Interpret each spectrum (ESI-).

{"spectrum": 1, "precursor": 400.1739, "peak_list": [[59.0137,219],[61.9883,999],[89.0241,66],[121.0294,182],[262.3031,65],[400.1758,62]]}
Formula candidates: C15H31NO9P- 0.68. Under C15H31NO9P-: fragment formulas: 121.0294 C7H5O2-, 89.0241 C3H5O3-, 59.0137 C2H3O2-. Collision energy 27.5.

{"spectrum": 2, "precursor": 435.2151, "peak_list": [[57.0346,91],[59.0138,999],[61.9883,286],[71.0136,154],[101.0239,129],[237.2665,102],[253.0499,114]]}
Low-mass fragments fit 71.0136 C3H3O2-, 59.0138 C2H3O2-, 57.0346 C3H5O-. Collision energy 27.5.

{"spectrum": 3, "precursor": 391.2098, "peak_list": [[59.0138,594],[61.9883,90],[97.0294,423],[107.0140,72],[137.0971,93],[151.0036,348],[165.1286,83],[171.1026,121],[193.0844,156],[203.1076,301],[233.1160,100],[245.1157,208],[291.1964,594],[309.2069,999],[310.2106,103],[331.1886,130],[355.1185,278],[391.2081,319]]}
Reads as metal adduct ion. Collision energy 27.5.

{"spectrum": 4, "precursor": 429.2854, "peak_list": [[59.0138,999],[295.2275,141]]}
Ion C23H41O7-, likely [M-H]- of C23H42O7; structure open. Class: Fatty Acyls. Collision energy 27.5.
Fragment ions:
  295.2275 C18H31O3-
  59.0138 C2H3O2-

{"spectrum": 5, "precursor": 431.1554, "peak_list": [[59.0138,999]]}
Ion C19H27O11-, likely [M-H]- of C19H28O11; structure open. Collision energy 27.5.
Fragment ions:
  59.0138 C2H3O2-

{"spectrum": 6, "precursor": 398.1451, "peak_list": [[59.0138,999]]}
Low-mass fragments fit 59.0138 C2H3O2-. Formula candidates: C18H24NO9- 0.86. Collision energy 27.5.

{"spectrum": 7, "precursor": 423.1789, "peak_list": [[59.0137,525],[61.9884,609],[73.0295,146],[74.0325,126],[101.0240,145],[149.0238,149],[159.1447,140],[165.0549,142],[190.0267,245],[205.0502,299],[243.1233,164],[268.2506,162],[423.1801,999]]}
Low-mass fragments fit 101.0240 C4H5O3-, 73.0295 C3H5O2-, 59.0137 C2H3O2-. Collision energy 27.5.

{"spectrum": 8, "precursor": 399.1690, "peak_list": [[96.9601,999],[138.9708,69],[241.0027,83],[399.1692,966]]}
Ion C16H31O9S-, likely [M-H]- of C16H32O9S; structure open. Class: Fatty Acyls. Collision energy 27.5.
Fragment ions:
  399.1692 C16H31O9S- (precursor)
  241.0027 C6H9O8S-
  138.9708 C2H3O5S-
  96.9601 HO4S-
Structure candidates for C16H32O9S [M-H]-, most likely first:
  CCCCCCCCCCOC1OC(COS(=O)(=O)O)C(O)C(O)C1O (in silico): 13%
  CCCCCCCCCCOC1OC(CO)C(OS(=O)(=O)O)C(O)C1O (in silico): 7%
  none of these: 80%

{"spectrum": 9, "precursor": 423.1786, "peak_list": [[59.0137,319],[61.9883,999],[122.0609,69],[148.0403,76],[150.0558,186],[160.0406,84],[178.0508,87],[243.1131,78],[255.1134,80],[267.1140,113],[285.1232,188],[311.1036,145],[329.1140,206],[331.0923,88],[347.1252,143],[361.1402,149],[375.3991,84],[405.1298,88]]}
Low-mass fragments fit 59.0137 C2H3O2-. Collision energy 27.5.

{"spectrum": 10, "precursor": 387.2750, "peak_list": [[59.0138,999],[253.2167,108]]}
Probably MG 16:1, C19H36O4, as [M+CH3COO]-. Collision energy 27.5.
Fragment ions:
  253.2167 C16H29O2-
  59.0138 C2H3O2-

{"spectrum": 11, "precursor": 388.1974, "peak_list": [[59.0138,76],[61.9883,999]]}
Ion formula probably C18H30NO8-. Collision energy 27.5.
Fragment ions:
  59.0138 C2H3O2-

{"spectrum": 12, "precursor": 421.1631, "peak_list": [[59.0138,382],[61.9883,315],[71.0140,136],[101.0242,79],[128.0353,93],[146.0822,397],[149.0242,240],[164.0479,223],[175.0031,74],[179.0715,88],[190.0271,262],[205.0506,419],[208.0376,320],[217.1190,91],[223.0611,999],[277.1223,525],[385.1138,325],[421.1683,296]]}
Low-mass fragments fit 146.0822 C6H12NO3-, 128.0353 C5H6NO3-, 101.0242 C4H5O3-, 71.0140 C3H3O2-, 59.0138 C2H3O2-. Collision energy 27.5.

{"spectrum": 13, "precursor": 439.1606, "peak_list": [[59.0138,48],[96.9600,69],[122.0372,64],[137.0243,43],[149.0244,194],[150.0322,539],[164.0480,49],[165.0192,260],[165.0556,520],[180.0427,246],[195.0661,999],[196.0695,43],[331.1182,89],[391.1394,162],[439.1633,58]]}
[M-H]- of C21H28O10; best candidate, uncertain: COc1cc(C(O)C(CO)Oc2c(OC)cc(C(O)C(O)CO)cc2OC)ccc1O. Collision energy 27.5.
Fragment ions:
  439.1633 C21H27O10- (precursor)
  391.1394 C20H23O8-
  331.1182 C18H19O6-
  195.0661 C10H11O4-
  180.0427 C9H8O4-•
  165.0556 C9H9O3-
  165.0192 C8H5O4-
  150.0322 C8H6O3-•
  149.0244 C8H5O3-
  137.0243 C7H5O3-
  59.0138 C2H3O2-
Structure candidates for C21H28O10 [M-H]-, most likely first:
  COc1cc(C(O)C(CO)Oc2c(OC)cc(C(O)C(O)CO)cc2OC)ccc1O: 64%
  none of these: 36%

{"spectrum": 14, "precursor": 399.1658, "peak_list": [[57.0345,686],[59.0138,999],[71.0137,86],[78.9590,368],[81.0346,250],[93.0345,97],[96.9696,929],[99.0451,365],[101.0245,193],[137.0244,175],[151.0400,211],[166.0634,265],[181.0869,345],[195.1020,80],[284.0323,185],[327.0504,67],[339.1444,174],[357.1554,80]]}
Ion formula probably C19H27O9-. Collision energy 27.5.
Fragment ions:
  357.1554 C17H25O8-
  339.1444 C17H23O7-
  195.1020 C11H15O3-
  181.0869 C10H13O3-
  166.0634 C9H10O3-•
  151.0400 C8H7O3-
  137.0244 C7H5O3-
  101.0245 C4H5O3-
  99.0451 C5H7O2-
  93.0345 C6H5O-
  81.0346 C5H5O-
  71.0137 C3H3O2-
  59.0138 C2H3O2-
  57.0345 C3H5O-

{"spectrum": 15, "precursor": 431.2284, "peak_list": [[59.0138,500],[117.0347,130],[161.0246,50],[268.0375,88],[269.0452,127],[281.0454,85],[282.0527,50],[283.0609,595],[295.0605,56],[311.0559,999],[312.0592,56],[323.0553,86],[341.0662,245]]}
Ion formula probably C21H35O9-. Some main peaks are unassigned, so the spectrum may be mixed. Collision energy 27.5.

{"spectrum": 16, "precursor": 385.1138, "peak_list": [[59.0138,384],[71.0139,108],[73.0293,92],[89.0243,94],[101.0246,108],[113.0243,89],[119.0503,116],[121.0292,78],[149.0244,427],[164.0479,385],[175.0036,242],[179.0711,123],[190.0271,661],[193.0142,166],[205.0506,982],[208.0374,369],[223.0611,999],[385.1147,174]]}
Ion C17H21O10-, likely [M-H]- of C17H22O10; structure open. Class: Cinnamic acids and derivatives. Collision energy 27.5.
Fragment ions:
  385.1147 C17H21O10- (precursor)
  223.0611 C11H11O5-
  208.0374 C10H8O5-•
  205.0506 C11H9O4-
  193.0142 C9H5O5-
  190.0271 C10H6O4-•
  179.0711 C10H11O3-
  164.0479 C9H8O3-•
  149.0244 C8H5O3-
  121.0292 C7H5O2-
  119.0503 C8H7O-
  113.0243 C5H5O3-
  101.0246 C4H5O3-
  89.0243 C3H5O3-
  73.0293 C3H5O2-
  71.0139 C3H3O2-
  59.0138 C2H3O2-
Structure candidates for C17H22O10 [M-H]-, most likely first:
  Sinapoylhexoside, COc1cc(C=CC(=O)OC2OC(CO)C(O)C(O)C2O)cc(OC)c1O: 8%
  COc1cc(C=CC(=O)OC2C(CO)OC(O)C(O)C2O)cc(OC)c1O: 3%
  COc1cc(C=CC(=O)OC2C(O)OC(CO)C(O)C2O)cc(OC)c1O (in silico): 3%
  none of these: 86%

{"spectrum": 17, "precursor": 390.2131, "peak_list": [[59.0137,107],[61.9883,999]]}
Low-mass fragments fit 59.0137 C2H3O2-. Formula candidates: C18H32NO8- 0.86. Collision energy 27.5.

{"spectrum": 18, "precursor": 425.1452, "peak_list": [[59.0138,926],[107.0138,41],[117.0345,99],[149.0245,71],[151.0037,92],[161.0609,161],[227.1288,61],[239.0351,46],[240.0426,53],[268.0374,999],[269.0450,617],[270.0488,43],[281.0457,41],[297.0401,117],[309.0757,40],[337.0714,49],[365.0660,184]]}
Ion formula probably C20H25O10-. Collision energy 27.5.

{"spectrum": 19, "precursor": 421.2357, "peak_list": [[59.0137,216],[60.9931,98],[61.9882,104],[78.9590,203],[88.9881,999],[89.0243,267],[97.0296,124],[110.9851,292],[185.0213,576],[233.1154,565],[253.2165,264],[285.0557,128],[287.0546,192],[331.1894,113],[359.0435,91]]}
Low-mass fragments fit 97.0296 C5H5O2-, 89.0243 C3H5O3-, 59.0137 C2H3O2-. Commonly read as 89.0243 (lactate), though other structures fit. Collision energy 27.5.

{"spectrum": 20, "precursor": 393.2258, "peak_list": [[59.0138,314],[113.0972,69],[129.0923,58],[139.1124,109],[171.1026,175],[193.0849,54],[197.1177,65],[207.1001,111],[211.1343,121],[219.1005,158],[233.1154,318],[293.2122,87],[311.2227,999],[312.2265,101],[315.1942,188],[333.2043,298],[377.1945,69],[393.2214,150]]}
Mass differences fit C2H4O2 to 333.2043. Low-mass fragments fit 129.0923 C7H13O2-, 113.0972 C7H13O-, 59.0138 C2H3O2-. Collision energy 27.5.

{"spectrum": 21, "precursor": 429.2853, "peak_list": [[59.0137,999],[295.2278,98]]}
Ion formula probably C23H41O7-. Collision energy 27.5.
Fragment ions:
  295.2278 C18H31O3-
  59.0137 C2H3O2-

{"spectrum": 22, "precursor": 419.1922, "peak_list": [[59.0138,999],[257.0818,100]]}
Ion formula probably C19H31O10-. Collision energy 27.5.
Fragment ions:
  59.0138 C2H3O2-

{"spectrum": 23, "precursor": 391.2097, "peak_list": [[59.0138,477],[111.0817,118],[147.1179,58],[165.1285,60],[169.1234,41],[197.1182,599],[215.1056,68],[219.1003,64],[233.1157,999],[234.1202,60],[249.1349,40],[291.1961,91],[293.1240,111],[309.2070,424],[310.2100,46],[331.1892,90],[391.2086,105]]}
Low-mass fragments fit 165.1285 C11H17O-, 147.1179 C11H15-, 111.0817 C7H11O-, 59.0138 C2H3O2-. Collision energy 27.5.

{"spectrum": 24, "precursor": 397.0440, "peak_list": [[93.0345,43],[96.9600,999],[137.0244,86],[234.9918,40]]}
Formula candidates: C13H17O12S- 0.88. The first would be C13H18O12S as [M-H]-. Under C13H17O12S-: assigned ions: 234.9918 C7H7O7S-, 137.0244 C7H5O3-, 96.9600 HO4S-, 93.0345 C6H5O-. Collision energy 27.5.

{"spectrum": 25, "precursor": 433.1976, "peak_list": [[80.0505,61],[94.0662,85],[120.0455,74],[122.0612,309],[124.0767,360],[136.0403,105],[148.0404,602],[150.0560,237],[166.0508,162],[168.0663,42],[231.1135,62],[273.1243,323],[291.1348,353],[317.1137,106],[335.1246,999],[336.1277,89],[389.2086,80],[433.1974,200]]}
Ion C22H29N2O7-, likely [M-H]- of C22H30N2O7; structure open. Collision energy 27.5.
Fragment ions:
  433.1974 C22H29N2O7- (precursor)
  389.2086 C21H29N2O5-
  335.1246 C16H19N2O6-
  317.1137 C16H17N2O5-
  291.1348 C15H19N2O4-
  273.1243 C15H17N2O3-
  231.1135 C13H15N2O2-
  168.0663 C8H10NO3-
  166.0508 C8H8NO3-
  150.0560 C8H8NO2-
  148.0404 C8H6NO2-
  136.0403 C7H6NO2-
  124.0767 C7H10NO-
  122.0612 C7H8NO-
  120.0455 C7H6NO-
  94.0662 C6H8N-
  80.0505 C5H6N-

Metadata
Study organism: Erythrina variegata
Acquired on: Q Exactive
Project: Reference metabolome of Erythrina variegata, several tissues, redundant spectra removed
